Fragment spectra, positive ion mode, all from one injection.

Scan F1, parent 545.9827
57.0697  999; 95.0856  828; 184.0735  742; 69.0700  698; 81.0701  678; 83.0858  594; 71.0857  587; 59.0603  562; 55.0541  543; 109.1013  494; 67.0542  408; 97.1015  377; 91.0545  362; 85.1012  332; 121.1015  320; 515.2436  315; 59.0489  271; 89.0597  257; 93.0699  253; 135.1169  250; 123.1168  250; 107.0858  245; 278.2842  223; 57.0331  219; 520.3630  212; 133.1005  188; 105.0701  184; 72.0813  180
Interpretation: By mass alone: 135.1169 C10H15+, 123.1168 C9H15+, 121.1015 C9H13+, 109.1013 C8H13+, 107.0858 C8H11+, 105.0701 C8H9+, 97.1015 C7H13+, 95.0856 C7H11+, 93.0699 C7H9+, 91.0545 C7H7+, 89.0597 C4H9O2+, 85.1012 C6H13+, 83.0858 C6H11+, 81.0701 C6H9+, 72.0813 C4H10N+, 71.0857 C5H11+, 69.0700 C5H9+, 67.0542 C5H7+, 59.0603 C2H7N2+, 59.0489 C3H7O+, 57.0697 C4H9+, 57.0331 C3H5O+, 55.0541 C4H7+. Commonly read as 91.0545 (benzyl or tropylium), 89.0597 (polyethylene glycol unit), though other structures fit. No formula scored well. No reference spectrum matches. Retention 932 s.

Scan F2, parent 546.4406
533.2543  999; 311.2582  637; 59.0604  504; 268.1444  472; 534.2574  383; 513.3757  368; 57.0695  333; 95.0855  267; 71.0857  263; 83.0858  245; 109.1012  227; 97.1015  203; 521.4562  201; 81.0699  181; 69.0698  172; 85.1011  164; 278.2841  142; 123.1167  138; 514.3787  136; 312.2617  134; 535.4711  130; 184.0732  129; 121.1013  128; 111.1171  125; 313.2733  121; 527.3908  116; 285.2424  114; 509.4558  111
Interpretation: By mass alone: 123.1167 C9H15+, 121.1013 C9H13+, 111.1171 C8H15+, 109.1012 C8H13+, 97.1015 C7H13+, 95.0855 C7H11+, 85.1011 C6H13+, 83.0858 C6H11+, 81.0699 C6H9+, 71.0857 C5H11+, 69.0698 C5H9+, 59.0604 C2H7N2+, 57.0695 C4H9+. No formula scored well. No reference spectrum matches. Retention 932 s.

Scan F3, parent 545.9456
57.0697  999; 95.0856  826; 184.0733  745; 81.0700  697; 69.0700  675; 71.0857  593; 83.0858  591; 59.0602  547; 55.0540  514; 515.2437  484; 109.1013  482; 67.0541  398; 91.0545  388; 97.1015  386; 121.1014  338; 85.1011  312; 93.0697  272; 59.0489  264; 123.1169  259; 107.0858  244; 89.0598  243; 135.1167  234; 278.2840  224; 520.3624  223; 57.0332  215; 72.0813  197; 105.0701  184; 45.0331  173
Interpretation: By mass alone: 135.1167 C10H15+, 123.1169 C9H15+, 121.1014 C9H13+, 109.1013 C8H13+, 107.0858 C8H11+, 105.0701 C8H9+, 97.1015 C7H13+, 95.0856 C7H11+, 93.0697 C7H9+, 91.0545 C7H7+, 89.0598 C4H9O2+, 85.1011 C6H13+, 83.0858 C6H11+, 81.0700 C6H9+, 72.0813 C4H10N+, 71.0857 C5H11+, 69.0700 C5H9+, 67.0541 C5H7+, 59.0602 C2H7N2+, 59.0489 C3H7O+, 57.0697 C4H9+, 57.0332 C3H5O+, 55.0540 C4H7+, 45.0331 C2H5O+. Commonly read as 91.0545 (benzyl or tropylium), 89.0598 (polyethylene glycol unit), though other structures fit. No formula scored well. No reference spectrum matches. Retention 933 s.

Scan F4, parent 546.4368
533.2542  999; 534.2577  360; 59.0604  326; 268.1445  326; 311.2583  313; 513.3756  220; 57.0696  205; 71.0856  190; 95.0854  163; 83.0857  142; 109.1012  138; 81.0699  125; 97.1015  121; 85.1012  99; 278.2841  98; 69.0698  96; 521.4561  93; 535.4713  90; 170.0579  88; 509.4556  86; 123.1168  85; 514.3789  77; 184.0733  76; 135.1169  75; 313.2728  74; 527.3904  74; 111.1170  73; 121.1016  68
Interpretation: By mass alone: 135.1169 C10H15+, 123.1168 C9H15+, 121.1016 C9H13+, 111.1170 C8H15+, 109.1012 C8H13+, 97.1015 C7H13+, 95.0854 C7H11+, 85.1012 C6H13+, 83.0857 C6H11+, 81.0699 C6H9+, 71.0856 C5H11+, 69.0698 C5H9+, 59.0604 C2H7N2+, 57.0696 C4H9+. No formula scored well. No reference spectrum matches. Retention 933 s.

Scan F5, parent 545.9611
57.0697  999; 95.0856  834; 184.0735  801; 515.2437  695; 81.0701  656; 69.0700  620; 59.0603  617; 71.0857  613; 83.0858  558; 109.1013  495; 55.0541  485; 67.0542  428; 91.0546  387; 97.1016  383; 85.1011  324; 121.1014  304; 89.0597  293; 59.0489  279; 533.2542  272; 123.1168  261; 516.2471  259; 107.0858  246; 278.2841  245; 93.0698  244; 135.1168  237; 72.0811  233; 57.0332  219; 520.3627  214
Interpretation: By mass alone: 135.1168 C10H15+, 123.1168 C9H15+, 121.1014 C9H13+, 109.1013 C8H13+, 107.0858 C8H11+, 97.1016 C7H13+, 95.0856 C7H11+, 93.0698 C7H9+, 91.0546 C7H7+, 89.0597 C4H9O2+, 85.1011 C6H13+, 83.0858 C6H11+, 81.0701 C6H9+, 72.0811 C4H10N+, 71.0857 C5H11+, 69.0700 C5H9+, 67.0542 C5H7+, 59.0603 C2H7N2+, 59.0489 C3H7O+, 57.0697 C4H9+, 57.0332 C3H5O+, 55.0541 C4H7+. Commonly read as 91.0546 (benzyl or tropylium), 89.0597 (polyethylene glycol unit), though other structures fit. No formula scored well. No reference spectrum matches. Retention 933 s.

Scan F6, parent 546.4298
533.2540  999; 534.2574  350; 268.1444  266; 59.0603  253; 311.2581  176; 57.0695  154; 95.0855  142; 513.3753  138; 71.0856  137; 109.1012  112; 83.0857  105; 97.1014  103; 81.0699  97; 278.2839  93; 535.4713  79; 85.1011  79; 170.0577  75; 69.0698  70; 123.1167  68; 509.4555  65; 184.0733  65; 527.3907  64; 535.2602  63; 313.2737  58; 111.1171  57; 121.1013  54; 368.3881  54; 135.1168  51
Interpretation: By mass alone: 135.1168 C10H15+, 123.1167 C9H15+, 121.1013 C9H13+, 111.1171 C8H15+, 109.1012 C8H13+, 97.1014 C7H13+, 95.0855 C7H11+, 85.1011 C6H13+, 83.0857 C6H11+, 81.0699 C6H9+, 71.0856 C5H11+, 69.0698 C5H9+, 59.0603 C2H7N2+, 57.0695 C4H9+. No formula scored well. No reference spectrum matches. Retention 934 s.

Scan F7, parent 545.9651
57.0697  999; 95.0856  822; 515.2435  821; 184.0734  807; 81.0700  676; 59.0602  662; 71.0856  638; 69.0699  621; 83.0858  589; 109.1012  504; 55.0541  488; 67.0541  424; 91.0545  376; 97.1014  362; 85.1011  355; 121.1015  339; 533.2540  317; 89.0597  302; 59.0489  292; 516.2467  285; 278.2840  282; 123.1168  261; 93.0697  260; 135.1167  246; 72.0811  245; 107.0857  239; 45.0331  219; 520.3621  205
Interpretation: By mass alone: 135.1167 C10H15+, 123.1168 C9H15+, 121.1015 C9H13+, 109.1012 C8H13+, 107.0857 C8H11+, 97.1014 C7H13+, 95.0856 C7H11+, 93.0697 C7H9+, 91.0545 C7H7+, 89.0597 C4H9O2+, 85.1011 C6H13+, 83.0858 C6H11+, 81.0700 C6H9+, 72.0811 C4H10N+, 71.0856 C5H11+, 69.0699 C5H9+, 67.0541 C5H7+, 59.0602 C2H7N2+, 59.0489 C3H7O+, 57.0697 C4H9+, 55.0541 C4H7+, 45.0331 C2H5O+. Commonly read as 91.0545 (benzyl or tropylium), 89.0597 (polyethylene glycol unit), though other structures fit. No formula scored well. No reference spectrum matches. Retention 934 s.

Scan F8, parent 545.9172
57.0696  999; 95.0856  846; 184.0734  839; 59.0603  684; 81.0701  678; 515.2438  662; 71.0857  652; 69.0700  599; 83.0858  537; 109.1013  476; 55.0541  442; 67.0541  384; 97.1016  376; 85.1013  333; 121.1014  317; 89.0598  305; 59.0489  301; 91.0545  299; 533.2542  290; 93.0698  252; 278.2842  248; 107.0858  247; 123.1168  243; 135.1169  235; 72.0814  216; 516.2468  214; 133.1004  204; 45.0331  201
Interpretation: By mass alone: 135.1169 C10H15+, 123.1168 C9H15+, 121.1014 C9H13+, 109.1013 C8H13+, 107.0858 C8H11+, 97.1016 C7H13+, 95.0856 C7H11+, 93.0698 C7H9+, 91.0545 C7H7+, 89.0598 C4H9O2+, 85.1013 C6H13+, 83.0858 C6H11+, 81.0701 C6H9+, 71.0857 C5H11+, 69.0700 C5H9+, 67.0541 C5H7+, 59.0603 C2H7N2+, 59.0489 C3H7O+, 57.0696 C4H9+, 55.0541 C4H7+, 45.0331 C2H5O+. Commonly read as 91.0545 (benzyl or tropylium), 89.0598 (polyethylene glycol unit), though other structures fit. No formula scored well. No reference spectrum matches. Retention 935 s.

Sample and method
Organism listed for the study: Water
Preparation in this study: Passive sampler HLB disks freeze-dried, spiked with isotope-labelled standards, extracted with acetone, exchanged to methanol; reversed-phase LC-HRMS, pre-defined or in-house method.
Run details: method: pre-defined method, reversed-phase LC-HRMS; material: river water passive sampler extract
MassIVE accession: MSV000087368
